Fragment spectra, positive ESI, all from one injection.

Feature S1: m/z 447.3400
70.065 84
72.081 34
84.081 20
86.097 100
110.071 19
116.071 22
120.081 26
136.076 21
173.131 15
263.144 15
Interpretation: Low-mass fragments fit 120.081 C8H10N+, 116.071 C5H10NO2+, 86.097 C5H12N+, 84.081 C5H10N+, 72.081 C4H10N+, 70.065 C4H8N+. Observed at 2.1 min.

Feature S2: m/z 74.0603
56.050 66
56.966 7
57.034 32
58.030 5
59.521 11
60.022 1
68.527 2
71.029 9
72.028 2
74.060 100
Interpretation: Losses from the precursor: NH3 to 57.034, H2O to 56.050. Likely formula C3H7NO ([M+H]+, ion C3H8NO+). Observed at 2.3 min.
Structure candidates for C3H7NO [M+H]+, most likely first: 26% Aminoacetone, CC(=O)CN; 4% Propanamide, CCC(N)=O; 3% 3-Aminopropanal, NCCC=O; 67% something else

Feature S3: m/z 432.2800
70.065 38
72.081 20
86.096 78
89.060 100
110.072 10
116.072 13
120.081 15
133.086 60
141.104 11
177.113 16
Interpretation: The ion is C18H42NO10+. This scan alone may not settle the call. Observed at 2.2 min.

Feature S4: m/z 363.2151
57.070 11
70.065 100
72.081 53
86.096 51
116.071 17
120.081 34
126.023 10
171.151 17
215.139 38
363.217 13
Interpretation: Low-mass fragments fit 120.081 C8H10N+, 116.071 C5H10NO2+, 86.096 C5H12N+, 72.081 C4H10N+, 70.065 C4H8N+, 57.070 C4H9+. Observed at 2.3 min.

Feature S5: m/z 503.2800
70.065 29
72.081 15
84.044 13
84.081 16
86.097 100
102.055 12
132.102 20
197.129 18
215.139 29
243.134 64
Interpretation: Low-mass fragments fit 102.055 C4H8NO2+, 86.097 C5H12N+, 84.081 C5H10N+, 84.044 C4H6NO+, 72.081 C4H10N+, 70.065 C4H8N+. Observed at 2.2 min.

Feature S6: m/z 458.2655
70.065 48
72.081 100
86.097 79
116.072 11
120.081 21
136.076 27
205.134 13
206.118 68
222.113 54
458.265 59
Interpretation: Low-mass fragments fit 120.081 C8H10N+, 86.097 C5H12N+, 72.081 C4H10N+, 70.065 C4H8N+. Tentative formulas, best first: C25H36N3O5+ (93% of fragment height). Observed at 2.2 min.

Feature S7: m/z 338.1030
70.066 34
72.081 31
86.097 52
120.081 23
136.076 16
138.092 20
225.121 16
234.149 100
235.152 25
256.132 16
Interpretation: Low-mass fragments fit 120.081 C8H10N+, 86.097 C5H12N+, 72.081 C4H10N+, 70.066 C4H8N+. Observed at 2.2 min.

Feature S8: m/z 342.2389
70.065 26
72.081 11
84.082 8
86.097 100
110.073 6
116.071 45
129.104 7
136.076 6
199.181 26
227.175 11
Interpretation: Tentatively Ile-Ile-Pro, CCC(C)C(N)C(=O)NC(C(=O)N1CCCC1C(=O)O)C(C)CC or a related isomer (C17H31N3O4, [M+H]+). Likely class: Carboxylic acids and derivatives. Observed at 2.1 min.
Structure candidates for C17H31N3O4 [M+H]+, most likely first: 25% Ile-Ile-Pro, CCC(C)C(N)C(=O)NC(C(=O)N1CCCC1C(=O)O)C(C)CC; 8% Ile-Leu-Pro, CCC(C)C(N)C(=O)NC(CC(C)C)C(=O)N1CCCC1C(=O)O; 5% Leu-Ile-Pro, CCC(C)C(NC(=O)C(N)CC(C)C)C(=O)N1CCCC1C(=O)O; 5% Leu-Leu-Pro, CC(C)CC(N)C(=O)NC(CC(C)C)C(=O)N1CCCC1C(=O)O; 57% something else

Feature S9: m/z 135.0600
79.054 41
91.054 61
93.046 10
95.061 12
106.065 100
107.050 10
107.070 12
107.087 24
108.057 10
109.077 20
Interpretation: Unassigned. Observed at 2.2 min.

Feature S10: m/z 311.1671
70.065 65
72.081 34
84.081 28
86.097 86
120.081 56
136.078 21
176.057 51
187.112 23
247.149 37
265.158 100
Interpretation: Low-mass fragments fit 86.097 C5H12N+, 84.081 C5H10N+, 72.081 C4H10N+, 70.065 C4H8N+. Observed at 2.0 min.

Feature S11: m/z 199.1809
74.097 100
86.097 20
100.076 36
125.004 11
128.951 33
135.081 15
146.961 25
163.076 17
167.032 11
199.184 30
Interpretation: Likely formula C11H22N2O ([M+H]+, ion C11H23N2O+). This scan alone may not settle the call. Observed at 2.1 min.
Structure candidates for C11H22N2O [M+H]+, most likely first: 23% 3-cyclohexyl-1,1-diethylurea, CCN(CC)C(=O)NC1CCCCC1; 77% something else

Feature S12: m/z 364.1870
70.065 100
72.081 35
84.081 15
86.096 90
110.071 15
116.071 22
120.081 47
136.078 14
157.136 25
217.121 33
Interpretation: Tentative composition C15H30N3O5S+. Observed at 1.8 min.

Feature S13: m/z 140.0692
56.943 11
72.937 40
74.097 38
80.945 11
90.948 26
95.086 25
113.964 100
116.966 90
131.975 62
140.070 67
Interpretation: No annotation. Observed at 2.2 min.

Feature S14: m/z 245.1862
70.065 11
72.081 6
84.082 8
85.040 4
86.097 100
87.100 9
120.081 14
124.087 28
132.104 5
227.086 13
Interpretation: [M+H]+ of C12H24N2O3; probably Leucylleucine, CC(C)CC(N)C(=O)NC(CC(C)C)C(=O)O or a near isomer. Observed at 2.1 min.
Structure candidates for C12H24N2O3 [M+H]+, most likely first: 37% Leucylleucine, CC(C)CC(N)C(=O)NC(CC(C)C)C(=O)O; 5% H-Leu-Ile-OH, CCC(C)C(NC(=O)C(N)CC(C)C)C(=O)O; 4% H-Ile-Leu-OH, CCC(C)C(N)C(=O)NC(CC(C)C)C(=O)O; 3% Isoleucylisoleucine, CCC(C)C(N)C(=O)NC(C(=O)O)C(C)CC; 51% something else

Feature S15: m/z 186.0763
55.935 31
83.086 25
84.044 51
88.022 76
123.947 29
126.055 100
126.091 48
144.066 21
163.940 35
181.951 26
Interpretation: Losses from the precursor: C2H2O to 144.066, C2H4O2 to 126.055. The ion is C8H12NO4+. Observed at 2.3 min.

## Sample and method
Species: Mus musculus
Mass spectrometer: Q Exactive
Study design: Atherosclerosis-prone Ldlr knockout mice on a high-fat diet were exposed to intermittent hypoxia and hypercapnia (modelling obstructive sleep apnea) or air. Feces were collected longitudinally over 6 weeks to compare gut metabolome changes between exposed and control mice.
Treatment: air (control)
Genotype: Ldlr knockout
Health: healthy
Method: RPLC positive mode Q Exactive
Time: age 14.5 weeks
Medium: high-fat diet
Material: feces
Title: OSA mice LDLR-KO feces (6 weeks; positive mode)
